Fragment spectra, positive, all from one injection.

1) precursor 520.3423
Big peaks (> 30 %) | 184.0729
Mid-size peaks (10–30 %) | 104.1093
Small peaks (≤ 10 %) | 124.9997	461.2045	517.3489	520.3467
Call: C26H51NO7P+; most likely C26H50NO7P as [M+H]+. No structure assigned. Likely class: Glycerophospholipids. Estimated probability 0.96. Retention time: 7.5 min.
Peak formulas, by exact mass: 124.9997 = C2H6O4P+; 184.0729 = C5H15NO4P+; 520.3467 = precursor

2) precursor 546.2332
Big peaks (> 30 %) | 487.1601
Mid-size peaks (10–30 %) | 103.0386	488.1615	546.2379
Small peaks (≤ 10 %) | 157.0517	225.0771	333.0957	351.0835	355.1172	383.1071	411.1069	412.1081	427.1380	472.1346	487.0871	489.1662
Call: Mass differences fit C3H9N to 487.1601. Fragments with one fitting formula: 103.0386 C4H7O3+. Retention time: 3.9 min.

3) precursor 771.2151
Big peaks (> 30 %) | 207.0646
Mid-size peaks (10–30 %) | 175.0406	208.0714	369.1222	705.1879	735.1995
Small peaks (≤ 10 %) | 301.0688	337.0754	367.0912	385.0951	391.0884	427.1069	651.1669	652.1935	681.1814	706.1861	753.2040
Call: The ion is C37H39O18+. A better scan would help confirm this. Estimated probability 0.94. Retention time: 3.9 min.
Peak formulas, by exact mass: 207.0646 = C11H11O4+; 391.0884 = C15H19O12+; 681.1814 = C34H33O15+ (C3H6O3 lost); 753.2040 = C37H37O17+ (H2O lost)

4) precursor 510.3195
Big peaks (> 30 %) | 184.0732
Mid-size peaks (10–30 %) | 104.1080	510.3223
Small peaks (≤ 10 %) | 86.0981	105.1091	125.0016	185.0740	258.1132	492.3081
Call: A weak lead: LPC 16:1;O, C24H48NO8P, [M+H]+. Estimated probability 0.95. Retention time: 6.0 min.
Peak formulas, by exact mass: 104.1080 = C5H14NO+; 184.0732 = C5H15NO4P+; 492.3081 = C24H47NO7P+ (H2O lost); 510.3223 = precursor

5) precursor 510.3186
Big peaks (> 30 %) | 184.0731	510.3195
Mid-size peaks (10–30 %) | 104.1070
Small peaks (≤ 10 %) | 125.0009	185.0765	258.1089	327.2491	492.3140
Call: A weak lead: LPC 16:1;O, C24H48NO8P, [M+H]+. Estimated probability 0.93. Retention time: 5.6 min.
Peak formulas, by exact mass: 104.1070 = C5H14NO+; 125.0009 = C2H6O4P+; 184.0731 = C5H15NO4P+; 510.3195 = precursor

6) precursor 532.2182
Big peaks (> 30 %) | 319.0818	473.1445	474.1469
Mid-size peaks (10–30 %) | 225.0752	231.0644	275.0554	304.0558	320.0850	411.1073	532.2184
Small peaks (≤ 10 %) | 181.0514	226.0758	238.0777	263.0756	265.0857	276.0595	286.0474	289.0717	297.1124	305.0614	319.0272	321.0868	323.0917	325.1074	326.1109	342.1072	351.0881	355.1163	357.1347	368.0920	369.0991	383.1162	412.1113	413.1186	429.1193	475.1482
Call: C27H34NO10+; most likely C27H34NO10 as [M]+. No structure assigned. Estimated probability 0.80. Retention time: 3.6 min.
Chance of each structure for C27H34NO10 [M]+: COc1cc(C2c3c(cc(OC)c(O)c3OC)C=C(C(=O)O)C2C(=O)OCC[N+](C)(C)C)cc(OC)c1O (in silico) (0.12); not listed (0.88)
Peak formulas, by exact mass: 265.0857 = C17H13O3+; 275.0554 = C14H11O6+; 297.1124 = C18H17O4+; 319.0818 = C16H15O7+; 323.0917 = C19H15O5+; 325.1074 = C19H17O5+; 369.0991 = C20H17O7+ (C7H17NO3 lost); 429.1193 = C22H21O9+ (C5H13NO lost); 473.1445 = C24H25O10+ (C3H9N lost); 532.2184 = precursor

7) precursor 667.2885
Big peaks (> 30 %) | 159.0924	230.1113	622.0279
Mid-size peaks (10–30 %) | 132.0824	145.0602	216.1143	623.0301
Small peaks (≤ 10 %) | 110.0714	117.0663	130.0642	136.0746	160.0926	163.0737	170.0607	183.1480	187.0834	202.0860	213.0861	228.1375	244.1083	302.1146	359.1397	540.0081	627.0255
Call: Fragments with one fitting formula: 159.0924 C10H11N2+, 117.0663 C4H9N2O2+, 110.0714 C5H8N3+. Retention time: 3.6 min.

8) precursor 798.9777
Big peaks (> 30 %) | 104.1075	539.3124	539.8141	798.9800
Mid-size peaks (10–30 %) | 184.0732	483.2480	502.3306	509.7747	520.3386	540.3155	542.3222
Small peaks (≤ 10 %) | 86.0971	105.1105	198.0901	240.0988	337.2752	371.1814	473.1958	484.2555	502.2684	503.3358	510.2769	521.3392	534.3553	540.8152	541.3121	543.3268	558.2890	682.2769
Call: Fragments with one fitting formula: 104.1075 C5H14NO+, 86.0971 C5H12N+. Retention time: 6.8 min.

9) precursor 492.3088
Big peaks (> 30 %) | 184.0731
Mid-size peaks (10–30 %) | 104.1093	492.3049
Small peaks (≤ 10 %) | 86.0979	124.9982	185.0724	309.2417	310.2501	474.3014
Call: A weak lead: LPC 16:2, C24H46NO7P, [M+H]+. Estimated probability 0.66. Retention time: 6.3 min.
Peak formulas, by exact mass: 184.0731 = C5H15NO4P+; 310.2501 = C15H37NO3P+ (C9H10O4 lost); 492.3049 = precursor

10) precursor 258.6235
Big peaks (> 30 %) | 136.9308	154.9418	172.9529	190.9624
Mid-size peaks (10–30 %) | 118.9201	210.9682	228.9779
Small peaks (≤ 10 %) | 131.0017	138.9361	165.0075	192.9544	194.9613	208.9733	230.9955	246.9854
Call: Reads as inorganic or metal-containing ion. Estimated probability 0.80. Retention time: 6.8 min.

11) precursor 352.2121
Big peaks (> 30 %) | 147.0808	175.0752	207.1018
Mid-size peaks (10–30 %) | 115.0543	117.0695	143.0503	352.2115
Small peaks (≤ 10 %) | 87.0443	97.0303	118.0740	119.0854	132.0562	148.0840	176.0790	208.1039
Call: Best ion formula, uncertain: C19H30NO5+. Estimated probability 0.87. Retention time: 4.0 min.
Chance of each structure for C19H30NO5 [M]+: COc1cc(C=CCCOC(=O)CCC[N+](C)(C)C)cc(OC)c1O (in silico) (0.13); not listed (0.87)
Peak formulas, by exact mass: 87.0443 = C4H7O2+; 115.0543 = C9H7+; 117.0695 = C9H9+; 119.0854 = C9H11+; 143.0503 = C10H7O+; 147.0808 = C10H11O+; 175.0752 = C11H11O2+ (C8H19NO3 lost); 207.1018 = C12H15O3+ (C7H15NO2 lost); 352.2115 = precursor

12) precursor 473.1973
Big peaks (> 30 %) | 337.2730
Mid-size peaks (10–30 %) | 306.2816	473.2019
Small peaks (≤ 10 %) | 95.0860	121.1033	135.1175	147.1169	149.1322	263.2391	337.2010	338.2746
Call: Fragments with one fitting formula: 149.1322 C11H17+, 95.0860 C7H11+. Retention time: 6.8 min.

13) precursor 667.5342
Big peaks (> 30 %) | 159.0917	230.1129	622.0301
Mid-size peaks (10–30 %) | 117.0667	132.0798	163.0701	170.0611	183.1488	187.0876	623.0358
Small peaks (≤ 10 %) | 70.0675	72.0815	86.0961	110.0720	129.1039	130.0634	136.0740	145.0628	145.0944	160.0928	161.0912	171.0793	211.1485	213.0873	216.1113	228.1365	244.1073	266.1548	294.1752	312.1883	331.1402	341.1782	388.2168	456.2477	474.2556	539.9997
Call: Fragments with one fitting formula: 159.0917 C10H11N2+, 117.0667 C4H9N2O2+, 86.0961 C5H12N+. Retention time: 3.6 min.

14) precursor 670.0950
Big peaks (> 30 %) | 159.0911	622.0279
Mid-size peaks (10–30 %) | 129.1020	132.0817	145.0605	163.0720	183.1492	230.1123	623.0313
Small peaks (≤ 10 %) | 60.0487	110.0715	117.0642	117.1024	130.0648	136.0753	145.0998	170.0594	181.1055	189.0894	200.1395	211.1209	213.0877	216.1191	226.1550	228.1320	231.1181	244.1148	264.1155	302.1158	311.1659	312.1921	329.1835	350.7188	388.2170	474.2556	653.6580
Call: Fragments with one fitting formula: 145.0605 C5H9N2O3+, 132.0817 C9H10N+, 130.0648 C9H8N+, 110.0715 C5H8N3+. Retention time: 3.6 min.

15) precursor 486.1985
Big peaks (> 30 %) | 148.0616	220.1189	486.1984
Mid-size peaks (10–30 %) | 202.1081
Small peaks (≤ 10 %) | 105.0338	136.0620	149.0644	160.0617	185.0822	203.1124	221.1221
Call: Best ion formula, uncertain: C23H28N5O7+. Estimated probability 0.90. Retention time: 3.3 min.
Peak formulas, by exact mass: 105.0338 = C7H5O+; 136.0620 = C5H6N5+; 202.1081 = C9H16NO4+; 486.1984 = precursor

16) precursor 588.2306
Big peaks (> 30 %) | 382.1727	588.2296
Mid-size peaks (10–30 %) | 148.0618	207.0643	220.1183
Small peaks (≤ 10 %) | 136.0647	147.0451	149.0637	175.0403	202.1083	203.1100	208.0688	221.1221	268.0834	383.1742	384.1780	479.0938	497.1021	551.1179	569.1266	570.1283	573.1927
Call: Best ion formula, uncertain: C27H34N5O10+. Estimated probability 0.54. Retention time: 3.5 min.
Chance of each structure for C27H33N5O10 [M+H]+: COc1cc(C=CC(=O)OCC2OC(OCC(C)=CCNc3ncnc4nc[nH]c34)C(O)C(O)C2O)cc(OC)c1O (in silico) (0.10); not listed (0.90)
Peak formulas, by exact mass: 148.0618 = C6H6N5+; 207.0643 = C9H9N3O3+•; 220.1183 = C9H18NO5+; 588.2296 = precursor

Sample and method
Source given for the study: food metagenome
Mass spectrometer: maXis
Study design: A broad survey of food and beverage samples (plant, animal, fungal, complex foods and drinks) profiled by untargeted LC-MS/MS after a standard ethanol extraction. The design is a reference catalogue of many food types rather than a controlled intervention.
Sample metadata: setting: solid material, frozen; method: C18 reverse phase UHPLC, ESI positive, Bruker maXis impact HD; material: Macaroni_or_pasta_salad_made_with_any_type_of_fat_free_dressing; extract: ethanol-water (19:1); food category: food_source_complex
Dataset: GFOP - Food - Beverage - Data set 1
